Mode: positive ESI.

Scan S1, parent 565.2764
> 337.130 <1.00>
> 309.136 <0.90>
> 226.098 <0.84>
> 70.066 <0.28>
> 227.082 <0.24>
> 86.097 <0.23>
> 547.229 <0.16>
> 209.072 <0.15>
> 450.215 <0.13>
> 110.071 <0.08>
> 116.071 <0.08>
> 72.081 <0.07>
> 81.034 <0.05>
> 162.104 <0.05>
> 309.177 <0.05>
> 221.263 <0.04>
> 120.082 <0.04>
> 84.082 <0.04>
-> Low-mass fragments fit 116.071 C5H10NO2+, 110.071 C5H8N3+, 86.097 C5H12N+, 81.034 C5H5O+, 72.081 C4H10N+. Commonly read as 86.097 (leucine or isoleucine immonium), though other structures fit. Tentative formulas, best first: C29H37N6O6+, score 0.24. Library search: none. Retention 515 s.

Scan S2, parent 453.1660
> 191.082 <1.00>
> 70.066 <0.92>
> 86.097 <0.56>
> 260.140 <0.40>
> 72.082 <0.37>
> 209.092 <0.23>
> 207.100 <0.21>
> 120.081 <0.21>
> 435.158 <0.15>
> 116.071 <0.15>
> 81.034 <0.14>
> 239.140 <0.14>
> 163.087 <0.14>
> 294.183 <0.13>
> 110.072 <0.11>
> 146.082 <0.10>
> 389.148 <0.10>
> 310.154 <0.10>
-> Precursor loses H2O to 435.158. Low-mass fragments fit 163.087 C9H11N2O+, 146.082 C6H12NO3+, 120.081 C8H10N+, 116.071 C5H10NO2+, 110.072 C5H8N3+, 86.097 C5H12N+, 81.034 C5H5O+, 72.082 C4H10N+, 70.066 C4H8N+. Commonly read as 120.081 (phenylalanine immonium), 86.097 (leucine or isoleucine immonium), 70.066 (proline immonium), though other structures fit. No confident formula. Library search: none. Retention 515 s.

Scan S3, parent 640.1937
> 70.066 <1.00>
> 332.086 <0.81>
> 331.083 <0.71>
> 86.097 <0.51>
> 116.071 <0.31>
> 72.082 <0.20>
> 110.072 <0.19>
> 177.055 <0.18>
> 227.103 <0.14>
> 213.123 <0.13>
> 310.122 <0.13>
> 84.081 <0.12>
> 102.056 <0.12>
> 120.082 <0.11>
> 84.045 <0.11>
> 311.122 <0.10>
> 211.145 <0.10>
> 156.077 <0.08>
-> Low-mass fragments fit 156.077 C6H10N3O2+, 120.082 C8H10N+, 116.071 C5H10NO2+, 110.072 C5H8N3+, 102.056 C4H8NO2+, 86.097 C5H12N+, 84.081 C5H10N+, 84.045 C4H6NO+, 72.082 C4H10N+. Commonly read as 110.072 (histidine immonium), 86.097 (leucine or isoleucine immonium), though other structures fit. No confident formula. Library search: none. Retention 515 s.

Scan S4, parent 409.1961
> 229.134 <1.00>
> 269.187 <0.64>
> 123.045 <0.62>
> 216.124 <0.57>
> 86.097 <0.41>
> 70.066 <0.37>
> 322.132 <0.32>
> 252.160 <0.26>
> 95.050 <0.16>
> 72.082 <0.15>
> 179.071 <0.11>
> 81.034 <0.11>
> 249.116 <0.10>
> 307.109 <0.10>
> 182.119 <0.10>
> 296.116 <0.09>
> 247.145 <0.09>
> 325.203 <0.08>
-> Precursor loses C6H12O6 to 229.134. Low-mass fragments fit 123.045 C7H7O2+, 95.050 C6H7O+, 86.097 C5H12N+, 81.034 C5H5O+, 72.082 C4H10N+, 70.066 C4H8N+. Commonly read as 86.097 (leucine or isoleucine immonium), 70.066 (proline immonium), though other structures fit. Tentative formulas, best first: C20H29N2O7+, score 0.28. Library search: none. Retention 516 s.

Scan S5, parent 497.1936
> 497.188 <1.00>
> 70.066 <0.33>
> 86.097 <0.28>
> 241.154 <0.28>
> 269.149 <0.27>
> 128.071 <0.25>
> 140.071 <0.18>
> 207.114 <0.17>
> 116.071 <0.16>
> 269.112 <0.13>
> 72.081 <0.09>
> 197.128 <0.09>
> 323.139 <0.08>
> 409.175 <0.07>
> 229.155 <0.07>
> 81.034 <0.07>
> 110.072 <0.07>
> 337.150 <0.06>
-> Low-mass fragments fit 140.071 C7H10NO2+, 128.071 C6H10NO2+, 116.071 C5H10NO2+, 110.072 C5H8N3+, 86.097 C5H12N+, 81.034 C5H5O+, 72.081 C4H10N+, 70.066 C4H8N+. Commonly read as 110.072 (histidine immonium), 86.097 (leucine or isoleucine immonium), 70.066 (proline immonium), though other structures fit. No confident formula. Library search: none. Retention 516 s.

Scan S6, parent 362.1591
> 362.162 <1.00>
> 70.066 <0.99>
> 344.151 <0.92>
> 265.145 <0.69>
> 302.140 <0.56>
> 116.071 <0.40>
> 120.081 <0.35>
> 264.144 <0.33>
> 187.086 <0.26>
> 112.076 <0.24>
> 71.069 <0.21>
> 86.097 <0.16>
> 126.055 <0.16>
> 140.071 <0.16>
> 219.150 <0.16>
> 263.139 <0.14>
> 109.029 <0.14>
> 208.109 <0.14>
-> Ion C19H24NO6+, likely [M+H]+ of C19H23NO6; structure open. Retention 517 s.
Assigned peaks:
  362.162: C19H24NO6+ (precursor)
  344.151: C19H22NO5+ (H2O lost)
  302.140: C17H20NO4+ (C2H4O2 lost)
  265.145: C15H21O4+ (C4H3NO2 lost)
  140.071: C7H10NO2+
  126.055: C6H8NO2+
  120.081: C8H10N+
  116.071: C5H10NO2+
  112.076: C6H10NO+
  109.029: C6H5O2+
  86.097: C5H12N+
  70.066: C4H8N+

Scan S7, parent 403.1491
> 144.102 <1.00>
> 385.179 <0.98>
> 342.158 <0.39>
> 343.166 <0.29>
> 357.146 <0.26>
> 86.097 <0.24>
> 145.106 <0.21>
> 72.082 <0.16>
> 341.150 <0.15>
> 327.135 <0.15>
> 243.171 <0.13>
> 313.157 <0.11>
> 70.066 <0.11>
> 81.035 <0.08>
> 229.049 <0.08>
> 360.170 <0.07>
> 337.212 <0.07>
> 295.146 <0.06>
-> Precursor loses CH2O2 to 357.146. Low-mass fragments fit 144.102 C7H14NO2+, 86.097 C5H12N+, 72.082 C4H10N+. Commonly read as 86.097 (leucine or isoleucine immonium), though other structures fit. No confident formula. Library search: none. Retention 517 s.

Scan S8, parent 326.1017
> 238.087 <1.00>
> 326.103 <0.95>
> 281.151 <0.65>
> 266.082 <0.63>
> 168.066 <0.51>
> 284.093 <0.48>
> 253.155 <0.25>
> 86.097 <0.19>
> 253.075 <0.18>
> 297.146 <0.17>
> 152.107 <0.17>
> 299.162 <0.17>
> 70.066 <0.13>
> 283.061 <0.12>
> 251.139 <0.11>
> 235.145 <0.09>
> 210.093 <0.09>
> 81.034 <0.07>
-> Precursor loses C2H2O to 284.093, C2H4O2 to 266.082. Low-mass fragments fit 168.066 C8H10NO3+, 86.097 C5H12N+. Commonly read as 86.097 (leucine or isoleucine immonium), though other structures fit. No confident formula. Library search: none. Retention 517 s.

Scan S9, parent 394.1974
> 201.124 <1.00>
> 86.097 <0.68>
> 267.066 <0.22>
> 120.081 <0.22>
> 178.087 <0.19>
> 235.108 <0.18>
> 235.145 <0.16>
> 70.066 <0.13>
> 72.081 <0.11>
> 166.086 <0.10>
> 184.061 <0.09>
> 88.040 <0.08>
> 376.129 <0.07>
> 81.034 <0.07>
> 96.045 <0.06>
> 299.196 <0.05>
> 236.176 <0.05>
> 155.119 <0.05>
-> [M+H]+ of C19H27N3O6; a weak lead is Asp-Leu-Phe, CC(C)CC(NC(=O)C(N)CC(=O)O)C(=O)NC(Cc1ccccc1)C(=O)O or something close to it. Retention 519 s.
Candidates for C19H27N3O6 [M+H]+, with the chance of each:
  Asp-Ile-Phe, CCC(C)C(NC(=O)C(N)CC(=O)O)C(=O)NC(Cc1ccccc1)C(=O)O: 0.08
  Asp-Leu-Phe, CC(C)CC(NC(=O)C(N)CC(=O)O)C(=O)NC(Cc1ccccc1)C(=O)O: 0.05
  Leu-Asp-Phe, CC(C)CC(N)C(=O)NC(CC(=O)O)C(=O)NC(Cc1ccccc1)C(=O)O: 0.04
  none of these: 0.83
Assigned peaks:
  236.176: C13H22N3O+
  235.145: C13H19N2O2+
  235.108: C12H15N2O3+
  201.124: C9H17N2O3+
  184.061: C8H10NO4+
  178.087: C10H12NO2+
  166.086: C9H12NO2+
  155.119: C8H15N2O+
  120.081: C8H10N+
  96.045: C5H6NO+
  88.040: C3H6NO2+
  86.097: C5H12N+
  81.034: C5H5O+
  72.081: C4H10N+
  70.066: C4H8N+

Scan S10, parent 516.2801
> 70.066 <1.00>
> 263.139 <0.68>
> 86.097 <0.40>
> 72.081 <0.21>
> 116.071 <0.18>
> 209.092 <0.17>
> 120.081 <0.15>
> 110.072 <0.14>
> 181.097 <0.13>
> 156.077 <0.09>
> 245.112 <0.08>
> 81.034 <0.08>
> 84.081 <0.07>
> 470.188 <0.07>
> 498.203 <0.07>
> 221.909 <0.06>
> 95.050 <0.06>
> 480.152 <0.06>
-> Low-mass fragments fit 156.077 C6H10N3O2+, 120.081 C8H10N+, 116.071 C5H10NO2+, 110.072 C5H8N3+, 95.050 C6H7O+, 86.097 C5H12N+, 84.081 C5H10N+, 81.034 C5H5O+, 72.081 C4H10N+, 70.066 C4H8N+. Commonly read as 86.097 (leucine or isoleucine immonium), 70.066 (proline immonium), though other structures fit. No confident formula. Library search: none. Retention 519 s.

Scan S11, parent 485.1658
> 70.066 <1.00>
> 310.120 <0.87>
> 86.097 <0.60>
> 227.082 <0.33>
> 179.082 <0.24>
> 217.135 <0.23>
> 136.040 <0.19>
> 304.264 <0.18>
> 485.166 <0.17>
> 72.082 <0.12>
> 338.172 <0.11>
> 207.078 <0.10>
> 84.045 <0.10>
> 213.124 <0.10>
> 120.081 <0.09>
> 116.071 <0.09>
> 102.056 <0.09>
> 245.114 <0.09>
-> Low-mass fragments fit 120.081 C8H10N+, 116.071 C5H10NO2+, 102.056 C4H8NO2+, 86.097 C5H12N+, 84.045 C4H6NO+, 70.066 C4H8N+. Commonly read as 86.097 (leucine or isoleucine immonium), 70.066 (proline immonium), though other structures fit. No confident formula. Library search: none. Retention 519 s.

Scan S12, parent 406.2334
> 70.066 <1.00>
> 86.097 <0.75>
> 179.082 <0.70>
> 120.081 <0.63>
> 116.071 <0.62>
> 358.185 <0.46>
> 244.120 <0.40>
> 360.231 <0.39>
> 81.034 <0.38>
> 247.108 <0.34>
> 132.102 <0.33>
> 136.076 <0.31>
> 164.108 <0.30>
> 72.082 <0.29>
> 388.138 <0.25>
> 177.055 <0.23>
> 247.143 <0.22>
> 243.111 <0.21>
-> Low-mass fragments fit 164.108 C10H14NO+, 136.076 C8H10NO+, 132.102 C6H14NO2+, 120.081 C8H10N+, 116.071 C5H10NO2+, 86.097 C5H12N+, 81.034 C5H5O+, 72.082 C4H10N+. Commonly read as 136.076 (tyrosine immonium), 120.081 (phenylalanine immonium), 86.097 (leucine or isoleucine immonium), though other structures fit. No confident formula. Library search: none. Retention 519 s.

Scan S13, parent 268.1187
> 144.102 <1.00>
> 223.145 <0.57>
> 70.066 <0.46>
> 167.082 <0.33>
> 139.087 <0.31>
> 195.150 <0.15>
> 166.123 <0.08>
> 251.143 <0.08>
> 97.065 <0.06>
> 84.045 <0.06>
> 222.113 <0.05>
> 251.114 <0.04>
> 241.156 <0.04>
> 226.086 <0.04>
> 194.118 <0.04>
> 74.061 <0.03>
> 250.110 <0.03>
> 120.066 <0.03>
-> Ion formula probably C13H18NO5+. Retention 519 s.
Assigned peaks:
  222.113: C12H16NO3+ (CH2O2 lost)
  166.123: C10H16NO+
  144.102: C7H14NO2+
  97.065: C6H9O+
  84.045: C4H6NO+
  70.066: C4H8N+

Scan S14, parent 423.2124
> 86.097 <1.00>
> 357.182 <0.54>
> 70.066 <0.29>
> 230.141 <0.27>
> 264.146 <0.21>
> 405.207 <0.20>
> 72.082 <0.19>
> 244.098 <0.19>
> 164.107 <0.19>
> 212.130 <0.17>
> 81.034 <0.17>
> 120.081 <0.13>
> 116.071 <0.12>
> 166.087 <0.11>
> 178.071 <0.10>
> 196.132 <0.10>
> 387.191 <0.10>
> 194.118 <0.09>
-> Ion formula probably C21H31N2O7+. This ion alone may not settle the call. Retention 519 s.
Assigned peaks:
  357.182: C20H25N2O4+ (CH6O3 lost)
  244.098: C14H14NO3+
  212.130: C11H18NO3+
  194.118: C11H16NO2+
  178.071: C6H12NO5+
  166.087: C9H12NO2+
  164.107: C10H14NO+
  120.081: C8H10N+
  116.071: C5H10NO2+
  86.097: C5H12N+
  81.034: C5H5O+
  72.082: C4H10N+
  70.066: C4H8N+

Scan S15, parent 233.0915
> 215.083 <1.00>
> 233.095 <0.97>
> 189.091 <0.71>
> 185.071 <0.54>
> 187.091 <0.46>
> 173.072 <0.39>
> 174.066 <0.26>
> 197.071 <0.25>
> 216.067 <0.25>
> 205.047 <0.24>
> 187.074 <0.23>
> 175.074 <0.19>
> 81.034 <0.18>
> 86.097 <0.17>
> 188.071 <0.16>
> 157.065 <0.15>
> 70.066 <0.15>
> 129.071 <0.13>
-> Precursor loses NH3 to 216.067, H2O to 215.083, 2 H2O to 197.071, C2H4O2 to 173.072. Tentative formulas, best first: C12H13N2O3+, score 0.94. Top candidate: [M+H]+ of C12H12N2O3. If C12H13N2O3+: fragments: 216.067 C12H10NO3+, 215.083 C12H11N2O2+, 197.071 C12H9N2O+, 188.071 C11H10NO2+, 185.071 C11H9N2O+, 173.072 C10H9N2O+, 157.065 C11H9O+, 129.071 C10H9+, 81.034 C5H5O+, 70.066 C4H8N+. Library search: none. Retention 520 s.

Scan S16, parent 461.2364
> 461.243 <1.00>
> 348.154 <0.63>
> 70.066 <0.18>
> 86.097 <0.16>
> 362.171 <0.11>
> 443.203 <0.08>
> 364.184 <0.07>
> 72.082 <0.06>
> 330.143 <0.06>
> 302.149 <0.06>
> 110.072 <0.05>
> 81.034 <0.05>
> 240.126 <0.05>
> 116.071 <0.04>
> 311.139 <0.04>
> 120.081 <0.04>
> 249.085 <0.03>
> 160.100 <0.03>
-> Low-mass fragments fit 120.081 C8H10N+, 116.071 C5H10NO2+, 110.072 C5H8N3+, 86.097 C5H12N+, 81.034 C5H5O+, 72.082 C4H10N+, 70.066 C4H8N+. Commonly read as 86.097 (leucine or isoleucine immonium), 70.066 (proline immonium), though other structures fit. No confident formula. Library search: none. Retention 520 s.

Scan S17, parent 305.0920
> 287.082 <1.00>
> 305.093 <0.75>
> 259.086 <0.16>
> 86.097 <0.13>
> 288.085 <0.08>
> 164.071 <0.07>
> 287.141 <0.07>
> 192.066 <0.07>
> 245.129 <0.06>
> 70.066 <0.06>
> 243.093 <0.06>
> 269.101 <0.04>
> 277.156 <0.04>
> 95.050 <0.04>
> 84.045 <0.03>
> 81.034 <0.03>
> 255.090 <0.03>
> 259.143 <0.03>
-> Ion C18H13N2O3+, likely [M+H]+ of C18H12N2O3; structure open. Retention 520 s.
Assigned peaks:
  305.093: C18H13N2O3+ (precursor)
  287.082: C18H11N2O2+ (H2O lost)
  243.093: C17H11N2+ (CH2O3 lost)

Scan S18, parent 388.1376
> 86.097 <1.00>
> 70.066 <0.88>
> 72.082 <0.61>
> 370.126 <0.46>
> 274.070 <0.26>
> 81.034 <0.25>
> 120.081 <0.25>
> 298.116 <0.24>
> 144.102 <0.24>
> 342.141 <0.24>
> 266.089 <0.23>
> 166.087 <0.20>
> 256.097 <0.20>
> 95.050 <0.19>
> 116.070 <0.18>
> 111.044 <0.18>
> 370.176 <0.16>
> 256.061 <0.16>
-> Precursor loses C5H8O4 to 256.097. Low-mass fragments fit 166.087 C9H12NO2+, 144.102 C7H14NO2+, 120.081 C8H10N+, 111.044 C6H7O2+, 95.050 C6H7O+, 86.097 C5H12N+, 81.034 C5H5O+, 72.082 C4H10N+, 70.066 C4H8N+. Commonly read as 120.081 (phenylalanine immonium), 86.097 (leucine or isoleucine immonium), 70.066 (proline immonium), though other structures fit. No confident formula. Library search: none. Retention 520 s.

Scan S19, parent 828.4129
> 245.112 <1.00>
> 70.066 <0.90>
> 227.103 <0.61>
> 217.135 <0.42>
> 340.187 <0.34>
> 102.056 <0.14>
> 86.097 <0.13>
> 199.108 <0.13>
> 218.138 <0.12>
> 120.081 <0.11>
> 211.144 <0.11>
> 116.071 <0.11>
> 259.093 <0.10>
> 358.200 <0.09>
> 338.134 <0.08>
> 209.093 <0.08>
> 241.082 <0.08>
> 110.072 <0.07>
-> Low-mass fragments fit 120.081 C8H10N+, 116.071 C5H10NO2+, 110.072 C5H8N3+, 102.056 C4H8NO2+, 86.097 C5H12N+, 70.066 C4H8N+. Commonly read as 70.066 (proline immonium), though other structures fit. No confident formula. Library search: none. Retention 520 s.

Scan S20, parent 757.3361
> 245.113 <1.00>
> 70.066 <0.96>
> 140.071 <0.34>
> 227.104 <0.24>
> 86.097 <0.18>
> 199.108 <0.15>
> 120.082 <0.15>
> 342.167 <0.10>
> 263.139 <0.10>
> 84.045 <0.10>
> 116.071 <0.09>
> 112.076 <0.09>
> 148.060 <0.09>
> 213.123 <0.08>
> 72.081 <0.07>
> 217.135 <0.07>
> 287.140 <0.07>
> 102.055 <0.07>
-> Low-mass fragments fit 140.071 C7H10NO2+, 120.082 C8H10N+, 116.071 C5H10NO2+, 112.076 C6H10NO+, 102.055 C4H8NO2+, 86.097 C5H12N+, 84.045 C4H6NO+, 72.081 C4H10N+, 70.066 C4H8N+. Commonly read as 86.097 (leucine or isoleucine immonium), 70.066 (proline immonium), though other structures fit. No confident formula. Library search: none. Retention 520 s.

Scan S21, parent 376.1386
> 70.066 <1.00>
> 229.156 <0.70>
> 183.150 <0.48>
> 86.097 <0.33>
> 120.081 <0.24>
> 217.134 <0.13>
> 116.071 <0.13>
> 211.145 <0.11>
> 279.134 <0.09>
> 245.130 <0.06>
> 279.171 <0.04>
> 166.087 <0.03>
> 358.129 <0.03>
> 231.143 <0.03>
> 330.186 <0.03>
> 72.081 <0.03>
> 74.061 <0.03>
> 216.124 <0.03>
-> Ion formula probably C19H22NO7+. This ion alone may not settle the call. Retention 521 s.
Assigned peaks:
  120.081: C8H10N+
  116.071: C5H10NO2+
  86.097: C5H12N+
  70.066: C4H8N+

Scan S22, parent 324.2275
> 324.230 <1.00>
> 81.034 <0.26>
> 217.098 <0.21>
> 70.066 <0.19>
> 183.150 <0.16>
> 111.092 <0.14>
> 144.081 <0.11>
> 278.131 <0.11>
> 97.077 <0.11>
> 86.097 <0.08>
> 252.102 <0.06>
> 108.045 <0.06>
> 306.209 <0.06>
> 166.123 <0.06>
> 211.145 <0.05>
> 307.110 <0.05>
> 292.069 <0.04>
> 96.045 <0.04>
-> Tentative formulas, best first: C17H30N3O3+, score 0.60. Top candidate: [M+H]+ of C17H29N3O3. If C17H30N3O3+: assigned ions: 211.145 C11H19N2O2+, 183.150 C10H19N2O+, 166.123 C10H16NO+, 144.081 C10H10N+, 111.092 C6H11N2+, 108.045 C6H6NO+, 97.077 C5H9N2+, 96.045 C5H6NO+, 86.097 C5H12N+, 81.034 C5H5O+, 70.066 C4H8N+. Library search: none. Retention 521 s.

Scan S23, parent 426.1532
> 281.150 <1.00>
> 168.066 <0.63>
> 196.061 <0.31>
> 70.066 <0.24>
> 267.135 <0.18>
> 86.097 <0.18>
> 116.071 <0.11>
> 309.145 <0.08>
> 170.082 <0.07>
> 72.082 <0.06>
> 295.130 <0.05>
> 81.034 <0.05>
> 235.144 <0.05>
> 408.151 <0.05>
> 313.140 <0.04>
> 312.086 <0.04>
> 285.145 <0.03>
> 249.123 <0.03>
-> Low-mass fragments fit 170.082 C8H12NO3+, 168.066 C8H10NO3+, 116.071 C5H10NO2+, 86.097 C5H12N+, 72.082 C4H10N+, 70.066 C4H8N+. Commonly read as 86.097 (leucine or isoleucine immonium), 70.066 (proline immonium), though other structures fit. No confident formula. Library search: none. Retention 521 s.

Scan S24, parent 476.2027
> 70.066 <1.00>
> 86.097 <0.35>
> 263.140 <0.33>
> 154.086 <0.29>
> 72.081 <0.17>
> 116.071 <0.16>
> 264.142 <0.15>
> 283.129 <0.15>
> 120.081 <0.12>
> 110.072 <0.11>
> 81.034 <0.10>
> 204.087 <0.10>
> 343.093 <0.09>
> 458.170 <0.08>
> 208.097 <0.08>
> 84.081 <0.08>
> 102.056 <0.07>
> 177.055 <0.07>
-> Low-mass fragments fit 120.081 C8H10N+, 116.071 C5H10NO2+, 110.072 C5H8N3+, 86.097 C5H12N+, 84.081 C5H10N+, 81.034 C5H5O+, 72.081 C4H10N+, 70.066 C4H8N+. Commonly read as 86.097 (leucine or isoleucine immonium), 70.066 (proline immonium), though other structures fit. Tentative formulas, best first: C23H30N3O8+, score 0.37. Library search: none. Retention 521 s.

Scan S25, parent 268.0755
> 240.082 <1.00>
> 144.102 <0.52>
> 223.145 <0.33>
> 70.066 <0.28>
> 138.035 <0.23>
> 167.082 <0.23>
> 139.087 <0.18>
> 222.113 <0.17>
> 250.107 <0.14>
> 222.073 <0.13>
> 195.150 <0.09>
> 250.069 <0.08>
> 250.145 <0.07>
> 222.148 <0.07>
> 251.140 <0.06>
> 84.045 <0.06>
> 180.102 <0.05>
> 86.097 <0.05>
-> Likely metal adduct ion. Retention 522 s.

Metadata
Source given for the study: cereal vinegar sediment (food)
Instrument: Q Exactive HF-X
Sample: extract: 80% methanol; method: positive mode, HSS T3, Q Exactive HF-X; material: cereal vinegar sediment
Study: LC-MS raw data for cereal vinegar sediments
